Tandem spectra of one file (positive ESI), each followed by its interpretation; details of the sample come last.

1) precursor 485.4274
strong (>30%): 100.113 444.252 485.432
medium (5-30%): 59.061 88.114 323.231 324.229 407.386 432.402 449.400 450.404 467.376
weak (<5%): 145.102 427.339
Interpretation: Tentative composition C28H57N2O4+. This scan alone may not settle the call. It comes off at 198 s.

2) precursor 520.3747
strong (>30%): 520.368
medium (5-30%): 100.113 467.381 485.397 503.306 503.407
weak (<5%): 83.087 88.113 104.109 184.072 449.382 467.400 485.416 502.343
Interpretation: Low-mass fragments fit 100.113 C6H14N+, 88.113 C5H14N+. No confident formula. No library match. It comes off at 199 s.

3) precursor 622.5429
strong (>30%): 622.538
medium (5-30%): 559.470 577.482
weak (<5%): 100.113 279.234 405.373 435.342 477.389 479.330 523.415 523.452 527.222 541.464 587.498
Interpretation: Tentative composition C38H72NO5+. It comes off at 199 s.
Assigned peaks: 405.373 C27H49O2+; 523.452 C36H59O2+ (C2H13NO3 lost); 541.464 C36H61O3+ (C2H11NO2 lost); 559.470 C36H63O4+ (C2H9NO lost); 577.482 C36H65O5+ (C2H7N lost); 622.538 C38H72NO5+ (precursor)

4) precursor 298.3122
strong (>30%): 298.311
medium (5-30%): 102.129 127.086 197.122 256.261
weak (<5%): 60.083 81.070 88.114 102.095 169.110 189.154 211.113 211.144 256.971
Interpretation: Tentative composition C19H40NO+. This scan alone may not settle the call. It comes off at 201 s.

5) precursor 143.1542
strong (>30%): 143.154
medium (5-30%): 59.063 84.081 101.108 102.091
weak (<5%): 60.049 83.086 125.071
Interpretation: C8H19N2+; most likely C8H18N2 as [M+H]+. No structure assigned. Class: Organonitrogen compounds. (p = 0.87). It comes off at 203 s.
Assigned peaks: 83.086 C6H11+ (C2H8N2 lost); 84.081 C5H10N+ (C3H9N lost); 101.108 C5H13N2+ (C3H6 lost); 143.154 C8H19N2+ (precursor)
Chance of each structure for C8H18N2 [M+H]+: N,N'-di(propan-2-yl)ethene-1,2-diamine, CC(C)NC=CNC(C)C 0.06; N,N'-di(propan-2-yl)ethanimidamide, CC(=NC(C)C)NC(C)C 0.06; not listed 0.88

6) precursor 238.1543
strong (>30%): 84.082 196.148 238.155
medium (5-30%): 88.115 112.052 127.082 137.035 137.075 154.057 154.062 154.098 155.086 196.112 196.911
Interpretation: Tentative composition C12H20N3O2+. This scan alone may not settle the call. It comes off at 203 s.

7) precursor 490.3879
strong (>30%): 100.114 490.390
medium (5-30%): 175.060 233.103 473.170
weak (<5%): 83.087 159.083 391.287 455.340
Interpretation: Tentative composition C30H52NO4+. This scan alone may not settle the call. It comes off at 204 s.

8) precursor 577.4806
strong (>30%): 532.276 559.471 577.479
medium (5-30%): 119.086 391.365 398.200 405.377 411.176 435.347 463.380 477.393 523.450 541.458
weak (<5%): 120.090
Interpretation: Losses from the precursor: H2O to 559.471, 3 H2O to 523.450. Low-mass fragments fit 119.086 C9H11+. No confident formula. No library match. It comes off at 204 s.

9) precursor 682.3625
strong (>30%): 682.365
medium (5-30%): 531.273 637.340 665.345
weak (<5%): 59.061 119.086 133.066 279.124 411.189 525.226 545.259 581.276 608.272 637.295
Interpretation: Losses from the precursor: CH3NO to 637.340. Low-mass fragments fit 119.086 C9H11+. No confident formula. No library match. It comes off at 205 s.

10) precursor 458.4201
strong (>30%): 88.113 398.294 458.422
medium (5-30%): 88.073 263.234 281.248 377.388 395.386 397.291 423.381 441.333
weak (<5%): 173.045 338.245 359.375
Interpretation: Low-mass fragments fit 88.113 C5H14N+. No confident formula. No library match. It comes off at 206 s.

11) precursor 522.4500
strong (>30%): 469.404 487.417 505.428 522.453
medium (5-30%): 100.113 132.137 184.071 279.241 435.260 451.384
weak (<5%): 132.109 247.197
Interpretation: Formula candidates: C32H60NO4+, score 0.68. Assuming C32H60NO4+: peaks explained: 505.428 C32H57O4+, 487.417 C32H55O3+, 469.404 C32H53O2+. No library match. It comes off at 207 s.

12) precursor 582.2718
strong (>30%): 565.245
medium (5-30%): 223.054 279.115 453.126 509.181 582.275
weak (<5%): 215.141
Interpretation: Losses from the precursor: NH3 to 565.245. No confident formula. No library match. It comes off at 207 s.

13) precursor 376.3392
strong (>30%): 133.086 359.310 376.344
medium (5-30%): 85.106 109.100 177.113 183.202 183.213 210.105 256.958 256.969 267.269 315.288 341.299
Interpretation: Tentative composition C21H46NO4+. This scan alone may not settle the call. It comes off at 208 s.

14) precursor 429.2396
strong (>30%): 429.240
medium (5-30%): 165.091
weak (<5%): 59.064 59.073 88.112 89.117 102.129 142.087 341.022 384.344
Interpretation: Likely siloxane background ion. This scan alone may not settle the call. (p = 0.93). It comes off at 208 s.

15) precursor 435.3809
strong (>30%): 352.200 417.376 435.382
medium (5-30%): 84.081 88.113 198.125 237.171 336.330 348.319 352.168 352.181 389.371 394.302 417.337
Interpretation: Low-mass fragments fit 84.081 C5H10N+. Commonly read as 84.081 (lysine or pipecolate immonium), though other structures fit. No confident formula. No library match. It comes off at 208 s.

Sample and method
Sample origin: Homo sapiens
Study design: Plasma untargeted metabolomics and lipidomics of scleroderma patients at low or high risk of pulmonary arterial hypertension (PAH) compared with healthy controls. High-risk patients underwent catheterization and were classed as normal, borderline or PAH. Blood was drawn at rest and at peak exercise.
Run details: method: reversed-phase LC-MS, positive mode, QTOF; material: plasma; clinical group: healthy control; treatment: rest
Data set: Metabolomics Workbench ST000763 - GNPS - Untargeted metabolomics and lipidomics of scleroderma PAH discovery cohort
